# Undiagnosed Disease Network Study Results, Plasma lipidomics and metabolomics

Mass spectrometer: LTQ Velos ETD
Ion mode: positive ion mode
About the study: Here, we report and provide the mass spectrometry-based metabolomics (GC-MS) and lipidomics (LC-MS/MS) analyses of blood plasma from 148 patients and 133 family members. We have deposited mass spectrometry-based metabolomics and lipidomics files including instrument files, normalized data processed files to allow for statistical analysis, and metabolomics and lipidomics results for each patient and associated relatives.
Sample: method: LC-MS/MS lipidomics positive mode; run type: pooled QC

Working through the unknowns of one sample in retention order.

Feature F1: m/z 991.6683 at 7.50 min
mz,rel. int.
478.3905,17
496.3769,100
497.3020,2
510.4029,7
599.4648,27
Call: The ion is C48H101N2O14P2+. This scan alone may not settle the call.
Annotated peaks: 478.3905: C29H52NO4+

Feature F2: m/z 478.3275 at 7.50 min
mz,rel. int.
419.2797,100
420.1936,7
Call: Tentatively the lipid LPC O-16:2 (C24H48NO6P, [M+H]+). This scan alone may not settle the call.

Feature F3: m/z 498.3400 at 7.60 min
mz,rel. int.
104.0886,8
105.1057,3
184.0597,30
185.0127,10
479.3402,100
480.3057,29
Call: Tentative composition C27H48NO7+. This scan alone may not settle the call. Much of the strong signal is not assigned to this ion.

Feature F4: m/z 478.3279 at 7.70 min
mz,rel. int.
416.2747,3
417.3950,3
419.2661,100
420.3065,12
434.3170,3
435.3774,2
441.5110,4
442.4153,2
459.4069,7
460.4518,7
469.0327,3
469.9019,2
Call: The ion is C24H49NO6P+. This scan alone may not settle the call. Much of the strong signal is not assigned to this ion.

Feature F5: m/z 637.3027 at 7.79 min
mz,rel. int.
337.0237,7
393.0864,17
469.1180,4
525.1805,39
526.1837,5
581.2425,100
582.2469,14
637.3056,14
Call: Tentative composition C33H51O8P2+.
Annotated peaks: 637.3056: precursor; 581.2425: C29H43O8P2+ (loss of C4H8); 525.1805: C25H35O8P2+; 469.1180: C21H27O8P2+; 393.0864: C15H23O8P2+; 337.0237: C11H15O8P2+
Chance of each structure for C33H50O8P2 [M+H]+: CC(C)(C)c1ccc(OP2(=O)OCC3(CO2)COP(=O)(Oc2ccc(C(C)(C)C)cc2C(C)(C)C)OC3)c(C(C)(C)C)c1 47%; not listed 53%

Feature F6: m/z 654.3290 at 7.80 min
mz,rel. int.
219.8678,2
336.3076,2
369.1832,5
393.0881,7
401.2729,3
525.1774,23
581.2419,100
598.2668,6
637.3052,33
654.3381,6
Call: Tentative composition C33H54NO8P2+.
Annotated peaks: 654.3381: precursor; 637.3052: C33H51O8P2+ (loss of NH3); 598.2668: C29H46NO8P2+ (loss of C4H8); 581.2419: C29H43O8P2+ (loss of C4H11N); 525.1774: C25H35O8P2+; 369.1832: C19H30O5P+
Chance of each structure for C33H50O8P2 [M+NH4]+: CC(C)(C)c1ccc(OP2(=O)OCC3(CO2)COP(=O)(Oc2ccc(C(C)(C)C)cc2C(C)(C)C)OC3)c(C(C)(C)C)c1 33%; not listed 67%

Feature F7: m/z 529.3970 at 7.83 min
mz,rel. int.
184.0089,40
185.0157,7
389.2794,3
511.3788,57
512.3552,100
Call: Tentative composition C32H53N2O4+. This scan alone may not settle the call. Much of the strong signal is not assigned to this ion.

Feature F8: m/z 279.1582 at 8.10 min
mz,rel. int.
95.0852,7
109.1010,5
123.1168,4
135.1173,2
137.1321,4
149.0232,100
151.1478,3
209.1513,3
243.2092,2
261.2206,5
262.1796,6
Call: Tentatively Dibutyl phthalate, CCCCOC(=O)c1ccccc1C(=O)OCCCC or a related isomer (C16H22O4, [M+H]+).
Annotated peaks: 149.0232: C8H5O3+; 109.1010: C8H13+; 95.0852: C7H11+
Chance of each structure for C16H22O4 [M+H]+: Dibutyl phthalate, CCCCOC(=O)c1ccccc1C(=O)OCCCC 50%; Diisobutyl phthalate, CC(C)COC(=O)c1ccccc1C(=O)OCC(C)C 7%; MEHP, CCCCC(CC)COC(=O)c1ccccc1C(=O)O 5%; not listed 38%

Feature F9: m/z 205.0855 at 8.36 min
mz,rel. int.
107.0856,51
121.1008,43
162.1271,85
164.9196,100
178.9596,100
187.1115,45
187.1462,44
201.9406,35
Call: Likely inorganic or metal-containing ion. This scan alone may not settle the call.

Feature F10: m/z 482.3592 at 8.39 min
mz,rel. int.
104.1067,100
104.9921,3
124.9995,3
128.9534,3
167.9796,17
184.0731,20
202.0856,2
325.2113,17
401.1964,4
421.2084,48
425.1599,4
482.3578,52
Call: Probably LPC O-16:0, C24H52NO6P, as [M+H]+.
Annotated peaks: 482.3578: precursor; 184.0731: C5H15NO4P+; 104.1067: C5H14NO+

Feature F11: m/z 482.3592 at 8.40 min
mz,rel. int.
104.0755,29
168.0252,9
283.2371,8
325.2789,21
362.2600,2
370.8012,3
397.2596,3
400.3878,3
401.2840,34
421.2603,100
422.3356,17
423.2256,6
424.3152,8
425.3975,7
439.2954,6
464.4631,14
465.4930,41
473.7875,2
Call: The ion is C24H53NO6P+. This scan alone may not settle the call. Much of the strong signal is not assigned to this ion.

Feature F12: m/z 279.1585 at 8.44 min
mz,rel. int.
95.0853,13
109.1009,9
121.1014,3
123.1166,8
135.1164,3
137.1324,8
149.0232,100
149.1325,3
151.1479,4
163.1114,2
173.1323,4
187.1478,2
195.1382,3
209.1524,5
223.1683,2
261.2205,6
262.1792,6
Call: C16H23O4+; most likely C16H22O4 as [M+H]+. No structure assigned. Class: Benzene and substituted derivatives.
Annotated peaks: 209.1524: C13H21O2+ (loss of C3H2O2); 173.1323: C13H17+; 149.0232: C8H5O3+; 137.1324: C10H17+; 123.1166: C9H15+; 109.1009: C8H13+; 95.0853: C7H11+
Chance of each structure for C16H22O4 [M+H]+: Dibutyl phthalate, CCCCOC(=O)c1ccccc1C(=O)OCCCC 30%; Diisobutyl phthalate, CC(C)COC(=O)c1ccccc1C(=O)OCC(C)C 7%; MEHP, CCCCC(CC)COC(=O)c1ccccc1C(=O)O 5%; not listed 58%

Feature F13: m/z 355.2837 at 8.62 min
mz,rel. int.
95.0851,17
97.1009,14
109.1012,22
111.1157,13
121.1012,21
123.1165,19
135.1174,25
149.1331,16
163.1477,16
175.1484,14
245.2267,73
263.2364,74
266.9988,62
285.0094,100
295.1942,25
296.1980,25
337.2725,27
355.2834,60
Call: The ion is C21H39O4+.
Annotated peaks: 355.2834: precursor; 337.2725: C21H37O3+ (loss of H2O); 263.2364: C18H31O+ (loss of C3H8O3); 245.2267: C18H29+; 175.1484: C13H19+; 163.1477: C12H19+; 149.1331: C11H17+; 135.1174: C10H15+; 123.1165: C9H15+; 121.1012: C9H13+; 109.1012: C8H13+; 97.1009: C7H13+; 95.0851: C7H11+

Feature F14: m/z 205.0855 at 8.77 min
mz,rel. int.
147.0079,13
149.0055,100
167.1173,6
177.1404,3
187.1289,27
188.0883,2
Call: Tentative composition C12H13O3+. This scan alone may not settle the call. Much of the strong signal is not assigned to this ion.

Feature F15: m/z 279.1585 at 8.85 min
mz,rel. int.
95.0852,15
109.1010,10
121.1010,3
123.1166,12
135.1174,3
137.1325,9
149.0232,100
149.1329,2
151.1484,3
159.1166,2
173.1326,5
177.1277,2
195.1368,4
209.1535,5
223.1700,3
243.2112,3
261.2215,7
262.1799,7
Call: C16H23O4+; most likely C16H22O4 as [M+H]+. No structure assigned.
Annotated peaks: 209.1535: C13H21O2+ (loss of C3H2O2); 173.1326: C13H17+; 149.0232: C8H5O3+; 137.1325: C10H17+; 123.1166: C9H15+; 109.1010: C8H13+; 95.0852: C7H11+
Chance of each structure for C16H22O4 [M+H]+: Dibutyl phthalate, CCCCOC(=O)c1ccccc1C(=O)OCCCC 30%; Diisobutyl phthalate, CC(C)COC(=O)c1ccccc1C(=O)OCC(C)C 7%; MEHP, CCCCC(CC)COC(=O)c1ccccc1C(=O)O 5%; not listed 58%

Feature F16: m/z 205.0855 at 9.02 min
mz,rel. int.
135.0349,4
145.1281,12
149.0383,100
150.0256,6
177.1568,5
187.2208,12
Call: C12H13O3+; most likely C12H12O3 as [M+H]+. No structure assigned.

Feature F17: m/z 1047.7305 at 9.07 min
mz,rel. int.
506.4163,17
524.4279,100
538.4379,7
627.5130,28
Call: The ion is C52H109N2O14P2+. This scan alone may not settle the call. Much of the strong signal is not assigned to this ion.

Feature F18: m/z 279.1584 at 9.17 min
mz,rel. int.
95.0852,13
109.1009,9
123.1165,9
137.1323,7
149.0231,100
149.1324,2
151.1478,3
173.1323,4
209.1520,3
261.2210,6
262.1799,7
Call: C16H23O4+; most likely C16H22O4 as [M+H]+. No structure assigned.
Annotated peaks: 149.0231: C8H5O3+; 137.1323: C10H17+; 123.1165: C9H15+; 109.1009: C8H13+; 95.0852: C7H11+
Chance of each structure for C16H22O4 [M+H]+: Dibutyl phthalate, CCCCOC(=O)c1ccccc1C(=O)OCCCC 30%; Diisobutyl phthalate, CC(C)COC(=O)c1ccccc1C(=O)OCC(C)C 7%; MEHP, CCCCC(CC)COC(=O)c1ccccc1C(=O)O 5%; not listed 58%

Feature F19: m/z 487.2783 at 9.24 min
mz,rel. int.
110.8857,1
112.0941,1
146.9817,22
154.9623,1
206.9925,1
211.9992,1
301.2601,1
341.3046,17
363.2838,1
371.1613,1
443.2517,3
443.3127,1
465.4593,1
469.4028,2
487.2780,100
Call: C23H45NaO7P+; most likely C23H45O7P as [M+Na]+. No structure assigned.
Annotated peaks: 487.2780: precursor; 443.2517: C21H41NaO6P+ (loss of C2H4O); 341.3046: C21H41O3+; 146.9817: C2H5NaO4P+
Chance of each structure for C23H45O7P [M+Na]+: CCCCCCCCCCCCCCCCCC(=O)OCC(O)COP1(=O)OCCO1 (in silico) 19%; not listed 81%

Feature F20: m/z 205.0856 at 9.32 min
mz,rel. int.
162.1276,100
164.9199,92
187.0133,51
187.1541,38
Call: Tentative composition C12H13O3+. This scan alone may not settle the call.

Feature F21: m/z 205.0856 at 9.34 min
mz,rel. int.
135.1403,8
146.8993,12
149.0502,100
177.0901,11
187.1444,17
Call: Tentative composition C12H13O3+. This scan alone may not settle the call. Much of the strong signal is not assigned to this ion.

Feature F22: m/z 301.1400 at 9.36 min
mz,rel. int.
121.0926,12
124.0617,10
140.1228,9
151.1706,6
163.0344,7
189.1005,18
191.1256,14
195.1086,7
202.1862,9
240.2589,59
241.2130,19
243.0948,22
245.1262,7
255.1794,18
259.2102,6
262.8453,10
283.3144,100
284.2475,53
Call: The ion is C16H22NaO4+. This ion alone may not settle the call. Much of the strong signal is not assigned to this ion.

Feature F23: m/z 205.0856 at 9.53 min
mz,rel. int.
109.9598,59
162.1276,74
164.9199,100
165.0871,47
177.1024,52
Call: Tentative composition C12H13O3+. This scan alone may not settle the call.

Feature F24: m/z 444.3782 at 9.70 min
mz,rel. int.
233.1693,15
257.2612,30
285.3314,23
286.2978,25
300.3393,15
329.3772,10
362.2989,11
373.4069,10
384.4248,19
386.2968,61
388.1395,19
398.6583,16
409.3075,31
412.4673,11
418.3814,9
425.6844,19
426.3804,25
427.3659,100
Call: Likely siloxane background ion. This scan alone may not settle the call.

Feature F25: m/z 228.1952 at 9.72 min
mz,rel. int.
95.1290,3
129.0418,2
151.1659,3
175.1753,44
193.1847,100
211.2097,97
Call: The ion is C13H26NO2+. This scan alone may not settle the call. Much of the strong signal is not assigned to this ion.
